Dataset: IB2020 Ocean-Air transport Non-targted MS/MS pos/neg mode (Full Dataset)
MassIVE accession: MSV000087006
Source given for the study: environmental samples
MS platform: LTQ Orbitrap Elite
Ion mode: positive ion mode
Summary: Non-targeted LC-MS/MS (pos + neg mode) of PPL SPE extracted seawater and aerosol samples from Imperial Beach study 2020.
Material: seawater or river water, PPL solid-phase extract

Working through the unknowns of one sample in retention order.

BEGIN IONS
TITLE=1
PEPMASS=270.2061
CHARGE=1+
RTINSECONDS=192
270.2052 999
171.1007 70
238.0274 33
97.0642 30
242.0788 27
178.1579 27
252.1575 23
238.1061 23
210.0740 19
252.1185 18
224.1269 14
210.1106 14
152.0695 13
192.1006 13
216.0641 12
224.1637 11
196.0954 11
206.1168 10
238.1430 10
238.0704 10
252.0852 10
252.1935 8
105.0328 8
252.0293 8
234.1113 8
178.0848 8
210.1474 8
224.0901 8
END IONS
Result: Tentative composition C15H28NO3+.

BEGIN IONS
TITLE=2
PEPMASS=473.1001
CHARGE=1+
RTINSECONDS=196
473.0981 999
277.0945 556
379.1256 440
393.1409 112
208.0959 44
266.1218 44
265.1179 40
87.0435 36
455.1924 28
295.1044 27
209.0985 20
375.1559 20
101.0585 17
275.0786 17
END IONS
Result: Precursor loses SO3 to 393.1409. Fragments with one fitting formula: 87.0435 C4H7O2+.

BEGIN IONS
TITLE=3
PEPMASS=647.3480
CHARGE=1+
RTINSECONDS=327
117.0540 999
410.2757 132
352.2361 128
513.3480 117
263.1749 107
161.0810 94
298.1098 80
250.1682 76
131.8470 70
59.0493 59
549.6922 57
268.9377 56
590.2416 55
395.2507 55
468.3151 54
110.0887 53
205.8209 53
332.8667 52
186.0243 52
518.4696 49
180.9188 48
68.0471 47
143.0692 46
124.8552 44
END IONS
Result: Likely formula C28H54O16 ([M+H]+, ion C28H55O16+). This scan alone may not settle the call.
Peak formulas, by exact mass: m/z 59.0493 C3H7O+; m/z 117.0540 C5H9O3+; m/z 143.0692 C7H11O3+
Structure candidates for C28H54O16 [M+H]+, most likely first: 0.31 O=C(O)CCOCCOCCOCCOCCOCCOCCOCCOCCOCCOCCOCCOCCC(=O)O; 0.04 COC(=O)COCCOCCOCCOCCOCCOCCOCCOCCOCCOCCOCCOCCC(=O)O; 0.65 none of these

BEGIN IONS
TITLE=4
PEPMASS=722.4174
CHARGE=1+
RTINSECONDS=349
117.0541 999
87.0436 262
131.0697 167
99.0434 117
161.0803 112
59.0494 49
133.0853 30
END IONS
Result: [M+NH4]+ of C31H60O17; a weak lead is COC(=O)CCOCCOCCOCCOCCOCCOCCOCCOCCOCCOCCOCCOCCOCC(=O)OC or something close to it. Class: Carboxylic acids and derivatives.
Peak formulas, by exact mass: m/z 59.0494 C3H7O+; m/z 87.0436 C4H7O2+; m/z 99.0434 C5H7O2+; m/z 117.0541 C5H9O3+; m/z 131.0697 C6H11O3+; m/z 161.0803 C7H13O4+
Structure candidates for C31H60O17 [M+NH4]+, most likely first: 0.28 COC(=O)CCOCCOCCOCCOCCOCCOCCOCCOCCOCCOCCOCCOCCOCC(=O)OC; 0.22 COC(=O)CCOCCOCCOCCOCCOCCOCCOCCOCCOCCOCCOCCOCCOCCC(=O)O; 0.50 none of these

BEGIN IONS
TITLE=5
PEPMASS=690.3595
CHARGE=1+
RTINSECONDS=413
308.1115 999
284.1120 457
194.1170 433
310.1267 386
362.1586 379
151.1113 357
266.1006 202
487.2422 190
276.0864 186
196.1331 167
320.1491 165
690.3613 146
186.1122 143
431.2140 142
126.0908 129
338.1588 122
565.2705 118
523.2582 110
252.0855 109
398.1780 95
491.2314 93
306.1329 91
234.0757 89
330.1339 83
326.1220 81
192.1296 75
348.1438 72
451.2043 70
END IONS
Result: Fragments with one fitting formula: 151.1113 C10H15O+, 126.0908 C7H12NO+.

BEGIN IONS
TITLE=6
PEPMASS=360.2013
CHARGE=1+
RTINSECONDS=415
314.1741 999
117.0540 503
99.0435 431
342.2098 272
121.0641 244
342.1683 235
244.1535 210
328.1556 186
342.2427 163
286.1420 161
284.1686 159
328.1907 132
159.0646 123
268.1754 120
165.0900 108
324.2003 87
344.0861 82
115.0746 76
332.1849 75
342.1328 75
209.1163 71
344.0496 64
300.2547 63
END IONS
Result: Fragments with one fitting formula: 159.0646 C7H11O4+, 121.0641 C8H9O+, 117.0540 C5H9O3+, 115.0746 C6H11O2+, 99.0435 C5H7O2+.

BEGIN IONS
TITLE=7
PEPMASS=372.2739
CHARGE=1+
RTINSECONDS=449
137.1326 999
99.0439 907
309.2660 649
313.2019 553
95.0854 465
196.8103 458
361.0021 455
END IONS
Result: Ion formula C20H38NO5+; adduct and structure open. This scan alone may not settle the call.
Peak formulas, by exact mass: m/z 95.0854 C7H11+; m/z 99.0439 C5H7O2+; m/z 137.1326 C10H17+

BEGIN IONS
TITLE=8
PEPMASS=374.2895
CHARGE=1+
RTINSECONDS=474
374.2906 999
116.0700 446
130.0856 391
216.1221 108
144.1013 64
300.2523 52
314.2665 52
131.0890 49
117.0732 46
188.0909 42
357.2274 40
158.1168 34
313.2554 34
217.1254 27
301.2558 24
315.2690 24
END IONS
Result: Precursor loses C2H4O2 to 314.2665. Formula candidates: C20H40NO5+ (score 0.68, explains 60%). Assuming C20H40NO5+: fragment formulas: 314.2665 C18H36NO3+, 300.2523 C17H34NO3+, 216.1221 C10H18NO4+, 188.0909 C8H14NO4+, 158.1168 C8H16NO2+, 144.1013 C7H14NO2+, 130.0856 C6H12NO2+, 116.0700 C5H10NO2+.

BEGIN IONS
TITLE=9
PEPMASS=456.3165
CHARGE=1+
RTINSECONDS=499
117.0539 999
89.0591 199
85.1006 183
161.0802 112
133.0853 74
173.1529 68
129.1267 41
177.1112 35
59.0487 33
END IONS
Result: Likely CCCCCCOCCOCCOCCOCCOCCOCCOCC(=O)OC (C21H42O9, [M+NH4]+). Class: Carboxylic acids and derivatives.
Peak formulas, by exact mass: m/z 85.1006 C6H13+ from *CCCCCC; m/z 89.0591 C4H9O2+; m/z 117.0539 C5H9O3+ from *CCOCC(=O)OC; m/z 129.1267 C8H17O+ from *CCOCCCCCC; m/z 133.0853 C6H13O3+; m/z 161.0802 C7H13O4+ from *CCOCCOCC(=O)OC; m/z 173.1529 C10H21O2+ from *CCOCCOCCCCCC
Structure candidates for C21H42O9 [M+NH4]+, most likely first: 0.74 CCCCCCOCCOCCOCCOCCOCCOCCOCC(=O)OC; 0.26 none of these

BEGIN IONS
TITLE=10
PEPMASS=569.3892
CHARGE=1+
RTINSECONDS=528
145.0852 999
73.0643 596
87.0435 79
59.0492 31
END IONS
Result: Tentative composition C28H57O11+.
Peak formulas, by exact mass: m/z 73.0643 C4H9O+; m/z 87.0435 C4H7O2+; m/z 145.0852 C7H13O3+

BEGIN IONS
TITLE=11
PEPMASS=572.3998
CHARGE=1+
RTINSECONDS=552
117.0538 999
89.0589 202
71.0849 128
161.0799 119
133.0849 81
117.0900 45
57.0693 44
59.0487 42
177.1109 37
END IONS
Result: Tentatively CCCCCCCCOCCOCCOCCOCCOCCOCCOCCOCCOCC(=O)OC (C27H54O11, [M+NH4]+). Class: Carboxylic acids and derivatives.
Peak formulas, by exact mass: m/z 57.0693 C4H9+; m/z 59.0487 C3H7O+; m/z 71.0849 C5H11+; m/z 89.0589 C4H9O2+; m/z 117.0538 C5H9O3+; m/z 117.0900 C6H13O2+; m/z 133.0849 C6H13O3+; m/z 161.0799 C7H13O4+
Structure candidates for C27H54O11 [M+NH4]+, most likely first: 0.50 CCCCCCCCOCCOCCOCCOCCOCCOCCOCCOCCOCC(=O)OC; 0.50 none of these

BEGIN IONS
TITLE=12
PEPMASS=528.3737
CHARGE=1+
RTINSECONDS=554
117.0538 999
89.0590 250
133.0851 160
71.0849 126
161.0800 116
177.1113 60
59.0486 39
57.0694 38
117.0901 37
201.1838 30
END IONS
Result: Tentatively CCCCCCCCOCCOCCOCCOCCOCCOCCOCCOCC(=O)OC (C25H50O10, [M+NH4]+). Class: Carboxylic acids and derivatives.
Peak formulas, by exact mass: m/z 71.0849 C5H11+; m/z 89.0590 C4H9O2+; m/z 117.0538 C5H9O3+; m/z 133.0851 C6H13O3+; m/z 161.0800 C7H13O4+; m/z 177.1113 C8H17O4+
Structure candidates for C25H50O10 [M+NH4]+, most likely first: 0.60 CCCCCCCCOCCOCCOCCOCCOCCOCCOCCOCC(=O)OC; 0.40 none of these

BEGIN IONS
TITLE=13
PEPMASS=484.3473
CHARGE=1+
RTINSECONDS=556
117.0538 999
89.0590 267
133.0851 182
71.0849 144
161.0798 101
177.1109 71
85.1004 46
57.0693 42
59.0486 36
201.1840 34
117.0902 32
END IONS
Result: Likely CCCCCCCCOCCOCCOCCOCCOCCOCCOCC(=O)OC (C23H46O9, [M+NH4]+).
Peak formulas, by exact mass: m/z 57.0693 C4H9+ from *CCCC; m/z 71.0849 C5H11+ from *CCCCC; m/z 85.1004 C6H13+ from *CCCCCC; m/z 89.0590 C4H9O2+; m/z 117.0538 C5H9O3+ from *CCOCC(=O)OC; m/z 133.0851 C6H13O3+; m/z 161.0798 C7H13O4+ from *CCOCCOCC(=O)OC; m/z 177.1109 C8H17O4+
Structure candidates for C23H46O9 [M+NH4]+, most likely first: 0.74 CCCCCCCCOCCOCCOCCOCCOCCOCCOCC(=O)OC; 0.26 none of these

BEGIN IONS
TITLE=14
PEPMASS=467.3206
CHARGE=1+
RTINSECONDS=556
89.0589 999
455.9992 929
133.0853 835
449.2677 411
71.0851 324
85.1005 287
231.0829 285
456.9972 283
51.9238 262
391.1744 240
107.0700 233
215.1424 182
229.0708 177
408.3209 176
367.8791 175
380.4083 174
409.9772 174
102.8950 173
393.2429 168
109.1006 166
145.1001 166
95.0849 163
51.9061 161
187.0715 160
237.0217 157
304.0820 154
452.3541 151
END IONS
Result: Tentative composition C23H47O9+. This ion alone may not settle the call.

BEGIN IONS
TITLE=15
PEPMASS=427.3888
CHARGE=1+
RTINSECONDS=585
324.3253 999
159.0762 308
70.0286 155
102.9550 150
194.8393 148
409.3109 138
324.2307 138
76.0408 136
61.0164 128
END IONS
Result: Tentative composition C25H51N2O3+. This scan alone may not settle the call.
Peak formulas, by exact mass: m/z 70.0286 C3H4NO+; m/z 159.0762 C6H11N2O3+; m/z 324.3253 C21H42NO+
Structure candidates for C25H50N2O3 [M+H]+, most likely first: 0.30 carboxymethyl-dimethyl-[3-(octadecanoylamino)propyl]azanium, CCCCCCCCCCCCCCCCCC(=O)NCCC[N+](C)(C)CC(=O)[O-]; 0.03 CC(C)CCCCCCCCCCCCCCC(=O)NCCC[N+](C)(C)CC(=O)[O-]; 0.67 none of these

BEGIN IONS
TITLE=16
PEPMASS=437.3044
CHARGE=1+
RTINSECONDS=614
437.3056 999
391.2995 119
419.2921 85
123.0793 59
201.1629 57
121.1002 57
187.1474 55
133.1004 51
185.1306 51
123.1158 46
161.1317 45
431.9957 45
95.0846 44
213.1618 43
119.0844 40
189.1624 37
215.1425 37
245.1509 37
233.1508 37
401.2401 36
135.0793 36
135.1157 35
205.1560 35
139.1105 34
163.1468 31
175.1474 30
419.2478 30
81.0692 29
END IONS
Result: Precursor loses H2O to 419.2921. Fragments with one fitting formula: 163.1468 C12H19+, 161.1317 C12H17+, 139.1105 C9H15O+, 135.1157 C10H15+, 135.0793 C9H11O+, 133.1004 C10H13+, 123.1158 C9H15+, 121.1002 C9H13+, 119.0844 C9H11+, 95.0846 C7H11+, 81.0692 C6H9+.

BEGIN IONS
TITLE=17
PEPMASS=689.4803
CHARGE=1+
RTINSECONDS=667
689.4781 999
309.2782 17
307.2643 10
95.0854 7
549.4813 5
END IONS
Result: Tentative composition C35H70NaO11+. This ion alone may not settle the call.

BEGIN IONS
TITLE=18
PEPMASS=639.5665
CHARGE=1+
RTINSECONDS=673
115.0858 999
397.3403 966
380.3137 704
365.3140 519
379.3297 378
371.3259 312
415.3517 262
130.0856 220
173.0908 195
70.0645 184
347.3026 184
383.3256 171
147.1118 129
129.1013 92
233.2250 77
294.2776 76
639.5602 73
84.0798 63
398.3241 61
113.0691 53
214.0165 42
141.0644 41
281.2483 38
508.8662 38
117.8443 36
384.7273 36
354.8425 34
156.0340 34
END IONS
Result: [M+H]+ of C38H74N2O5; a weak lead is 5-amino-2-(7-icosanoyloxytridecanoylamino)pentanoic acid, CCCCCCCCCCCCCCCCCCCC(=O)OC(CCCCCC)CCCCCC(=O)NC(CCCN)C(=O)O or something close to it. Class: Carboxylic acids and derivatives.
Peak formulas, by exact mass: m/z 70.0645 C4H8N+; m/z 84.0798 C5H10N+; m/z 115.0858 C5H11N2O+; m/z 129.1013 C6H13N2O+; m/z 130.0856 C6H12NO2+; m/z 141.0644 C6H9N2O2+; m/z 147.1118 C6H15N2O2+; m/z 173.0908 C7H13N2O3+; m/z 233.2250 C17H29+; m/z 294.2776 C19H36NO+; m/z 365.3140 C22H41N2O2+; m/z 379.3297 C23H43N2O2+; m/z 380.3137 C23H42NO3+; m/z 383.3256 C22H43N2O3+; m/z 397.3403 C23H45N2O3+; m/z 398.3241 C23H44NO4+; m/z 415.3517 C23H47N2O4+; m/z 639.5602 precursor

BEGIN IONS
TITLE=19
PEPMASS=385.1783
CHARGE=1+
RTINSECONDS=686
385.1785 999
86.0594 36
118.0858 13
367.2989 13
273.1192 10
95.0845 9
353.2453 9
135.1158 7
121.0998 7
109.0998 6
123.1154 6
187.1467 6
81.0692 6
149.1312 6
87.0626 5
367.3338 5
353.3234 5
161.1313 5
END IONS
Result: Fragments with one fitting formula: 161.1313 C12H17+, 149.1312 C11H17+, 135.1158 C10H15+, 118.0858 C5H12NO2+, 95.0845 C7H11+, 86.0594 C4H8NO+, 81.0692 C6H9+.
